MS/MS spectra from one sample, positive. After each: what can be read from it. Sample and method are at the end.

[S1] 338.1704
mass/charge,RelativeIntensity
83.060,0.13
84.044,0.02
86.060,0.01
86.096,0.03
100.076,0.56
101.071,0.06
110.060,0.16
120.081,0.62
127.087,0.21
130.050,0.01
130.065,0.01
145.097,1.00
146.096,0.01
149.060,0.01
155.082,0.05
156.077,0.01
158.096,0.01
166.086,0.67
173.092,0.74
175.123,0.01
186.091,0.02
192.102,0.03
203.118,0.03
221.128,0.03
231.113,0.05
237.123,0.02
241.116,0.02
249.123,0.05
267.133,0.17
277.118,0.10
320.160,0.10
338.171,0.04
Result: [M+H]+ of C16H23N3O5; a weak lead is Ala-Thr-Phe, CC(N)C(=O)NC(C(=O)NC(Cc1ccccc1)C(=O)O)C(C)O or something close to it. Eluted at 1.6 min.
Chance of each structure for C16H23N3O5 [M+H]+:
  Ala-Thr-Phe, CC(N)C(=O)NC(C(=O)NC(Cc1ccccc1)C(=O)O)C(C)O, p=0.64
  Thr-Ala-Phe, CC(NC(=O)C(N)C(C)O)C(=O)NC(Cc1ccccc1)C(=O)O, p=0.05
  not listed, p=0.31
Fragment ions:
  338.171 = precursor
  320.160 = C16H22N3O4+
  277.118 = C14H17N2O4+
  267.133 = C13H19N2O4+
  249.123 = C13H17N2O3+
  231.113 = C13H15N2O2+
  173.092 = C7H13N2O3+
  166.086 = C9H12NO2+
  155.082 = C7H11N2O2+
  145.097 = C6H13N2O2+
  127.087 = C6H11N2O+
  120.081 = C8H10N+
  110.060 = C6H8NO+
  101.071 = C4H9N2O+
  100.076 = C5H10NO+
  83.060 = C4H7N2+

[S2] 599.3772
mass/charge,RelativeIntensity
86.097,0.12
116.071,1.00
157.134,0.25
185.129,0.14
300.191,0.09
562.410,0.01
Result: Best ion formula, uncertain: C28H51N6O8+. This ion alone may not settle the call. Eluted at 1.6 min.
Fragment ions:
  300.191 = C14H26N3O4+
  185.129 = C9H17N2O2+
  157.134 = C8H17N2O+
  116.071 = C5H10NO2+
  86.097 = C5H12N+

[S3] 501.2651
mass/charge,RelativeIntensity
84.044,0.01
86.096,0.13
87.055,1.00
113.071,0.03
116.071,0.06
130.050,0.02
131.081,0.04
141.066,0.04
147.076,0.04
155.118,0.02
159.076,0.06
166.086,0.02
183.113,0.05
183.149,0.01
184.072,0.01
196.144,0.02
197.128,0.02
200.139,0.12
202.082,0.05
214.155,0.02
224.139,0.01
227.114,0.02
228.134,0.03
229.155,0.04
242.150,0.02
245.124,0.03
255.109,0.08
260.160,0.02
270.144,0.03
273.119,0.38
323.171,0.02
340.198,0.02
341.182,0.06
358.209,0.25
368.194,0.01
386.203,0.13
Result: Likely formula C21H36N6O8 ([M+H]+, ion C21H37N6O8+). Likely class: Polypeptides. A better scan would help confirm this. Eluted at 1.6 min.
Fragment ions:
  386.203 = C16H28N5O6+
  358.209 = C15H28N5O5+
  341.182 = C15H25N4O5+
  273.119 = C10H17N4O5+
  202.082 = C7H12N3O4+
  200.139 = C9H18N3O2+
  183.113 = C9H15N2O2+
  159.076 = C6H11N2O3+
  147.076 = C5H11N2O3+
  141.066 = C6H9N2O2+
  116.071 = C5H10NO2+
  87.055 = C3H7N2O+
  86.096 = C5H12N+

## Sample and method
Organism: Zea mays, Bacillus subtilis
Mass spectrometer: Q-Exactive
Study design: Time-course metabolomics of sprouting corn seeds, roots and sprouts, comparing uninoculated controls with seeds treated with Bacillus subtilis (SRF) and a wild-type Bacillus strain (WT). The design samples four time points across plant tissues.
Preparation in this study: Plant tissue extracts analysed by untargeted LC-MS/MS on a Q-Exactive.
Material: seed
Time: time point T4
Dataset: Corn Time Laps II
